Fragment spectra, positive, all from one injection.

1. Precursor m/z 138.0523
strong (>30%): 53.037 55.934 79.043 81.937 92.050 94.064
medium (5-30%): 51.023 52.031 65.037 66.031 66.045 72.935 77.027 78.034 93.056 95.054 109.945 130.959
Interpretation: Not annotated. Observed at 0.1 min.

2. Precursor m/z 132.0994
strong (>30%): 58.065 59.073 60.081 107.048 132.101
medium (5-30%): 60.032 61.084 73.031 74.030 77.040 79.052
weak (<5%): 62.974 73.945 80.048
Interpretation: Low-mass fragments fit 60.081 C3H10N+, 58.065 C3H8N+. Observed at 0.2 min.

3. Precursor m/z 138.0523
strong (>30%): 51.023 [C4H3+ (CH6NNaO2 lost)] 55.934 65.038 [C5H5+ (H4NNaO2 lost)] 66.047 78.032 [C3H5NNa+ (C2H4O2 lost)] 79.040 80.049 [C5H6N+ (H3NaO2 lost)] 81.936 92.049
medium (5-30%): 51.937 53.038 [C4H5+ (CH4NNaO2 lost)] 56.943 57.934 66.032 [C2H5NNa+ (C3H4O2 lost)] 67.041 67.051 91.037 93.060
Interpretation: Best ion formula, uncertain: C5H9NNaO2+. This scan alone may not settle the call. Estimated probability 0.69. Observed at 0.2 min.

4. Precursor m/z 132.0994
strong (>30%): 51.024 [C4H3+ (C2H11NO2 lost)] 58.066 [C3H8N+ (C3H6O2 lost)] 77.038
medium (5-30%): 52.026 53.004 [C3HO+ (C3H13NO lost)] 55.052 65.037 [C5H5+ (CH9NO2 lost)] 66.045 80.052 81.045 105.069
weak (<5%): 55.021 59.071 60.082 78.043 91.051
Interpretation: Ion C6H14NO2+, likely [M+H]+ of C6H13NO2; structure open. Estimated probability 0.84. Observed at 0.3 min.
Chance of each structure for C6H13NO2 [M+H]+: Alanine betaine, CC(C(=O)[O-])[N+](C)(C)C 10% | not listed 90%

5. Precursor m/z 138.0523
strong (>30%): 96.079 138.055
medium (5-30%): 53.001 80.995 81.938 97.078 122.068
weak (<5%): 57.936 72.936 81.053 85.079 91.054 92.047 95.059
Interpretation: Best ion formula, uncertain: C7H8NO2+. Some main peaks are unassigned, so the spectrum may be mixed. Observed at 0.3 min.

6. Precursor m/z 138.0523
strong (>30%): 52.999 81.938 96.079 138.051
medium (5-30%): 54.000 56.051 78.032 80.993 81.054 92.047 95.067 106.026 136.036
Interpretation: Best ion formula, uncertain: C5H9NNaO2+. This scan alone may not settle the call. Some main peaks are unassigned, so the spectrum may be mixed. Observed at 0.3 min.

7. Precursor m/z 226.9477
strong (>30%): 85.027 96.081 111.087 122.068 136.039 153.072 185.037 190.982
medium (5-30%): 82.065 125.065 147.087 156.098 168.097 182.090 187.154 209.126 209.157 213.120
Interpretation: No confident match or formula. Observed at 0.4 min.

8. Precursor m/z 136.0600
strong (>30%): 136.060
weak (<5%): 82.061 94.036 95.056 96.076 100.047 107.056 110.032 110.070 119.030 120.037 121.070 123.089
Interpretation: Best ion formula, uncertain: C4H10NO4+. This scan alone may not settle the call. Observed at 0.4 min.

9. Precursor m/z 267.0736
strong (>30%): 203.059 [C9H12N2NaS+ (CH2O2 + H2O lost)]
medium (5-30%): 82.036 204.070 [C8H14NO3S+ (C2H2NNa lost)] 205.076 [C9H14N2NaS+ (CH2O3 lost)] 228.152 242.080 251.158 253.150
weak (<5%): 248.833
Interpretation: Best ion formula, uncertain: C10H16N2NaO3S+. This scan alone may not settle the call. Estimated probability 0.61. Observed at 0.4 min.
Chance of each structure for C10H16N2O3S [M+Na]+: Cyclo(L-Pro-OMet), C[S+]([O-])CCC1NC(=O)C2CCCN2C1=O 22% | not listed 78%

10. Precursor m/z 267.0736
strong (>30%): 176.043 179.099 203.059 [C9H12N2NaS+ (CH2O2 + H2O lost)] 204.062 [C9H11NNaO3+ (CH5NS lost)] 242.085
medium (5-30%): 98.042 140.035 [C6H6NO3+] 156.061 168.049 177.032 205.065 211.121 225.048 225.083 236.090 252.029
weak (<5%): 176.073
Interpretation: Best ion formula, uncertain: C10H16N2NaO3S+. This scan alone may not settle the call. Estimated probability 0.61. Observed at 0.4 min.
Chance of each structure for C10H16N2O3S [M+Na]+: Cyclo(L-Pro-OMet), C[S+]([O-])CCC1NC(=O)C2CCCN2C1=O 22% | not listed 78%

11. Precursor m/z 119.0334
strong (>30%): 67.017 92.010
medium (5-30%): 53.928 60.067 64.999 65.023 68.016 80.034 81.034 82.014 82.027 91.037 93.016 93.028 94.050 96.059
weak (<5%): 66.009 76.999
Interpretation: Tentative formulas, best first: C4H7O4+ 0.28. Low-mass fragments fit 91.037 C3H7O3+. Observed at 0.4 min.

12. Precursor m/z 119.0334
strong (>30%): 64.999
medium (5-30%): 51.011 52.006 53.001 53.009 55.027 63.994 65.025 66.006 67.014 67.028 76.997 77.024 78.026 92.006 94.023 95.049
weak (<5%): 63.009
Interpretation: Best ion formula, uncertain: C4H7O4+. Observed at 0.4 min.

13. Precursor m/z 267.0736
strong (>30%): 111.022 131.025 168.051 203.055 203.067 [C10H12NaO3+ (H4N2S lost)] 205.074 221.055 225.012
medium (5-30%): 223.032 226.007 239.870 251.086
Interpretation: Best ion formula, uncertain: C10H16N2NaO3S+. This scan alone may not settle the call. Estimated probability 0.59. Observed at 0.4 min.
Chance of each structure for C10H16N2O3S [M+Na]+: Cyclo(L-Pro-OMet), C[S+]([O-])CCC1NC(=O)C2CCCN2C1=O 22% | not listed 78%

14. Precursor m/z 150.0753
strong (>30%): 54.020 55.028 [C2H3N2+ (C4H5N3 lost)] 67.028 [C3H3N2+ (C3H5N3 lost)] 92.023 [C4H2N3+ (C2H6N2 lost)] 108.041
medium (5-30%): 54.032 66.017 77.037 79.055 80.048 81.033 82.040 [C3H4N3+ (C3H4N2 lost)] 94.037 96.054 [C4H6N3+ (C2H2N2 lost)] 109.048 123.069 124.067 135.051
Interpretation: Ion C6H8N5+, likely [M+H]+ of C6H7N5; structure open. This scan alone may not settle the call. Estimated probability 0.73. Observed at 0.5 min.
Chance of each structure for C6H7N5 [M+H]+: CNc1ncnc2nc[nH]c12 32% | 3-methyladenine, Cn1cnc(N)c2ncnc1-2 20% | not listed 48%

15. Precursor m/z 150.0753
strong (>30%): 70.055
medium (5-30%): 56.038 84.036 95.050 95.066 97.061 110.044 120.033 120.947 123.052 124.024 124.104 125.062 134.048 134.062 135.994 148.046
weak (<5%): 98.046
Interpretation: Best ion formula, uncertain: C6H8N5+. This scan alone may not settle the call. Observed at 0.5 min.

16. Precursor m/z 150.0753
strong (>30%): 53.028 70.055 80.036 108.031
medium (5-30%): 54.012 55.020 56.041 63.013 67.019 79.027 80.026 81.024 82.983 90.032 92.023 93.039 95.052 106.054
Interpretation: Best ion formula, uncertain: C6H8N5+. This scan alone may not settle the call. Some main peaks are unassigned, so the spectrum may be mixed. Observed at 0.5 min.

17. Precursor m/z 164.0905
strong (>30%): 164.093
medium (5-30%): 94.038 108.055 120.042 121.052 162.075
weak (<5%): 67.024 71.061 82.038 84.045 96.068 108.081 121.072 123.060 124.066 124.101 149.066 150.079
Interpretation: Best ion formula, uncertain: C6H14NO4+. May be an in-source fragment. Observed at 0.5 min.

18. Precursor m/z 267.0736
strong (>30%): 203.060 [C9H12N2NaS+ (CH2O2 + H2O lost)] 225.010
medium (5-30%): 94.035 136.057 176.036 205.025 223.959 225.815 237.134 249.054
weak (<5%): 205.076 221.991
Interpretation: Best ion formula, uncertain: C10H16N2NaO3S+. This scan alone may not settle the call. Estimated probability 0.63. Observed at 0.5 min.
Chance of each structure for C10H16N2O3S [M+Na]+: Cyclo(L-Pro-OMet), C[S+]([O-])CCC1NC(=O)C2CCCN2C1=O 22% | not listed 78%

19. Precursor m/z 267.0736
strong (>30%): 69.017 70.050 98.043 98.077 135.076 [C4H11N2O3+] 138.107 153.088 [C7H14NaO2+] 166.068 [C9H12NS+] 168.048 [C8H10NOS+ (C2H6NNaO2 lost)] 169.062
medium (5-30%): 93.026 111.071 130.046 [C3H9NNaO3+] 137.051 137.096 [C9H13O+] 176.126 249.137 264.102
Interpretation: Best ion formula, uncertain: C10H16N2NaO3S+. This scan alone may not settle the call. Estimated probability 0.65. Observed at 0.5 min.
Chance of each structure for C10H16N2O3S [M+Na]+: Cyclo(L-Pro-OMet), C[S+]([O-])CCC1NC(=O)C2CCCN2C1=O 22% | not listed 78%

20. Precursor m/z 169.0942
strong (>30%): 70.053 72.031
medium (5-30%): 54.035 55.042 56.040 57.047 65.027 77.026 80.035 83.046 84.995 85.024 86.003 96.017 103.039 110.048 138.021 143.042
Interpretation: Low-mass fragments fit 96.017 C3H2N3O+. Observed at 0.6 min.

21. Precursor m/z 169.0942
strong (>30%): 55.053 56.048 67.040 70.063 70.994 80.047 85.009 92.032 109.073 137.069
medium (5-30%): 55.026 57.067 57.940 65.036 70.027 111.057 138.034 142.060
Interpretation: Neutral losses: CH4O to 137.069, C2H4O2 to 109.073. Low-mass fragments fit 56.048 C3H6N+, 55.053 C4H7+. Observed at 0.7 min.

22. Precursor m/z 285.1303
strong (>30%): 110.070 [C5H8N3+] 166.058 285.131 [C15H17N4O2+ (precursor)]
medium (5-30%): 82.053 111.075 120.079 [C8H10N+] 131.071 138.061 151.122 212.116 [C13H14N3+ (C2H3NO2 lost)] 214.143 239.060 245.132 257.136 [C14H17N4O+ (CO lost)] 257.148 260.724 261.086 268.106 [C15H14N3O2+ (NH3 lost)]
Interpretation: Best ion formula, uncertain: C15H17N4O2+. Estimated probability 0.68. Observed at 0.7 min.

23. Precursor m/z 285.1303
strong (>30%): 82.050 110.069 [C5H8N3+] 120.079
medium (5-30%): 71.059 [C3H7N2+] 81.042 83.058 [C4H7N2+] 91.052 93.044 [C5H5N2+] 95.062 111.073 228.109
weak (<5%): 56.050 [C3H6N+] 92.059 93.070 [C7H9+] 118.066 [C8H8N+] 121.083 168.074 213.123
Interpretation: Best ion formula, uncertain: C15H17N4O2+. This scan alone may not settle the call. Estimated probability 0.82. Observed at 0.7 min.
Chance of each structure: CYCLO(-HIS-PHE), O=C1NC(Cc2cnc[nH]2)C(=O)NC1Cc1ccccc1 as [M+H]+ 36% | Phe-his, NC(Cc1ccccc1)C(=O)NC(Cc1cnc[nH]1)C(=O)O as [M+H-H2O]+ 10% | not listed 54%

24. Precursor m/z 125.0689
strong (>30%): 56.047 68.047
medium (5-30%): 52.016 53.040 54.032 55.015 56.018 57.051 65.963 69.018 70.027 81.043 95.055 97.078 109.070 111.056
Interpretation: Low-mass fragments fit 70.027 C3H4NO+, 54.032 C3H4N+. Observed at 0.7 min.

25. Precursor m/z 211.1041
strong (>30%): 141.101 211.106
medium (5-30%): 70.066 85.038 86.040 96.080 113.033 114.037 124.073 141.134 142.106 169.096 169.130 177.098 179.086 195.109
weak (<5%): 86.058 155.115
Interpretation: Low-mass fragments fit 113.033 C4H5N2O2+, 86.058 C4H8NO+, 70.066 C4H8N+. Observed at 0.7 min.

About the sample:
Organism: Antarctic bacteria
MS platform: Agilent QTOF
Study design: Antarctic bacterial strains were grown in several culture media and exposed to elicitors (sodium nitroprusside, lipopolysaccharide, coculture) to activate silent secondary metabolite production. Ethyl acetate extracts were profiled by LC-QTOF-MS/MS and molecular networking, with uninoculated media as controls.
Run details: treatment: sodium nitroprusside (SNP)
Data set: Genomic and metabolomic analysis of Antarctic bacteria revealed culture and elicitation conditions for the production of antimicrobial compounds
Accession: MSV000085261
